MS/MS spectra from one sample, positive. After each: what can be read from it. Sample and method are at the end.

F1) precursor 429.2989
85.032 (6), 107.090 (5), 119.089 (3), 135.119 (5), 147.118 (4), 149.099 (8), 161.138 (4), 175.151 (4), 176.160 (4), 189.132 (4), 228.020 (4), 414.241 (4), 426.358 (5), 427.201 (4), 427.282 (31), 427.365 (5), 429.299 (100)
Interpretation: Ion formula probably C25H42NaO4+. This scan alone may not settle the call. It comes off at 7.1 min.

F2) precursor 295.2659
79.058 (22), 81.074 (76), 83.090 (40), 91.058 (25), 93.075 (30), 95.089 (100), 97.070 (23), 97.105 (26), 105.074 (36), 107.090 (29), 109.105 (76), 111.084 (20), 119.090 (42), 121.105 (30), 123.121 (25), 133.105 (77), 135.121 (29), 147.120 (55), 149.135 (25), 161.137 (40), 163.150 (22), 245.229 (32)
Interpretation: Ion formula probably C19H35O2+. Much of the strong signal is not assigned to this ion. It comes off at 7.8 min.

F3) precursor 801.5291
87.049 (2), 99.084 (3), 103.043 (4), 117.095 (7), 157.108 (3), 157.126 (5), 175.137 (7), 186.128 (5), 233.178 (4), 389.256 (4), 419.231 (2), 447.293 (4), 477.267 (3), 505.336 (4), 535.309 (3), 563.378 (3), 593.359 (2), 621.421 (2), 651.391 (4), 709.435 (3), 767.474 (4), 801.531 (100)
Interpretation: Unassigned. It comes off at 8.9 min.

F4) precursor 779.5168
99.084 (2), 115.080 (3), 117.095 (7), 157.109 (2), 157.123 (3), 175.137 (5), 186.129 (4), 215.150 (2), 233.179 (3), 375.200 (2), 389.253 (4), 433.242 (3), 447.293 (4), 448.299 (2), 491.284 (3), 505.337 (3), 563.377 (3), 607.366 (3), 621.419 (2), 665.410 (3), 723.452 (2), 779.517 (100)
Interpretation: Mass differences fit C4H8 to 723.452. It comes off at 8.9 min.

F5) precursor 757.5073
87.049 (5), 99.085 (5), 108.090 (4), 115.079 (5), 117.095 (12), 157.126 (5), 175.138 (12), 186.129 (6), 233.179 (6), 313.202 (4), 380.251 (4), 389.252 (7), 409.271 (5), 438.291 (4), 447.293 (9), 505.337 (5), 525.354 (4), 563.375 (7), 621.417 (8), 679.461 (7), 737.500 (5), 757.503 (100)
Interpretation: Mass differences fit HF to 737.500, C6H6 to 679.461. It comes off at 9.0 min.

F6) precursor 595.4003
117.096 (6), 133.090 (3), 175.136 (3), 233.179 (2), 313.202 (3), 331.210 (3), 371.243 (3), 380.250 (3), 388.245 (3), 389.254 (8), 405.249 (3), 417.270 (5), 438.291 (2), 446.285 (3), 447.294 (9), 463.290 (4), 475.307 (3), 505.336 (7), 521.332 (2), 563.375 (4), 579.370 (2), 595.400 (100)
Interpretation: Mass differences fit CH4O to 563.375. It comes off at 9.6 min.

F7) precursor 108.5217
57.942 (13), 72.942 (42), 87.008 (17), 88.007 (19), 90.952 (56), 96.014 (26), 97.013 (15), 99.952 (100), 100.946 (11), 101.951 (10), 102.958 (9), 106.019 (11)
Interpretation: Likely inorganic or metal-containing ion. It comes off at 12.4 min.

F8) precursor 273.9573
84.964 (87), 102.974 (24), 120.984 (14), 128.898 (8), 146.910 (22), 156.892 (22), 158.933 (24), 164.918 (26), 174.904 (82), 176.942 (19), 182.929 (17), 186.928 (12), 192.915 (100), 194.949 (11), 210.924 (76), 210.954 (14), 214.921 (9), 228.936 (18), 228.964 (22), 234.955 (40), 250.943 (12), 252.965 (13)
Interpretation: Likely inorganic or metal-containing ion. It comes off at 12.5 min.

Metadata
Sample origin: Mus musculus
MS platform: impact
This injection: time: day 17 post-infection; treatment: Trypanosoma cruzi infection (CL+Luc); material: feces; latitude and longitude as deposited: 32.84 N, 117.26 W; infection phase: post; method: LC-MS C18 positive ESI, maXis Impact; extract: 50% methanol; health: Chagas disease (infected)
Tags: Chagas, fecal, Trypanosoma cruzi
